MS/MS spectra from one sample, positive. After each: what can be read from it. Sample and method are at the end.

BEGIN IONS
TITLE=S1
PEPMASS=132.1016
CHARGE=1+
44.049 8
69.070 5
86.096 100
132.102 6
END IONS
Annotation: [M+H]+ of C6H13NO2; probably Leucine, CC(C)CC(N)C(=O)O or a near isomer. Class: Carboxylic acids and derivatives. tR 956 s. Energy setting: 50.
Ranked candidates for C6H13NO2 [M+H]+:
Leucine, CC(C)CC(N)C(=O)O (82%)
not listed (18%)
Annotated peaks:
132.102 C6H14NO2+ precursor
86.096 C5H12N+ (loss of CH2O2)
69.070 C5H9+ (loss of CH5NO2)
44.049 C2H6N+ (loss of C4H8O2)

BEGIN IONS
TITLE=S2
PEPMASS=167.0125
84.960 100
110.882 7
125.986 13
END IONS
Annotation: Reads as inorganic or metal-containing ion. This scan alone may not settle the call. tR 956 s. Energy setting: 50.

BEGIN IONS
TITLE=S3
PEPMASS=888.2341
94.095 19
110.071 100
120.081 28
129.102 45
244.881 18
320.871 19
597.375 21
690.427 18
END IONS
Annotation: Low-mass fragments fit 129.102 C6H13N2O+, 120.081 C8H10N+, 110.071 C5H8N3+. Possible markers: 120.081 (phenylalanine immonium), 110.071 (histidine immonium). The spectrum may be mixed. tR 956 s. Energy setting: 50.

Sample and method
Organism or sample type: Homo sapiens (uninfected)
Instrument: Thermo Orbitrap Exploris 240
Sample metadata: health: uninfected; material: red blood cells; time: 12 h; dose: 41 µM; chromatography: HILIC; Atlantis Premier BEH Z-HILIC (100 x 2.1mm, 1.7um)
Data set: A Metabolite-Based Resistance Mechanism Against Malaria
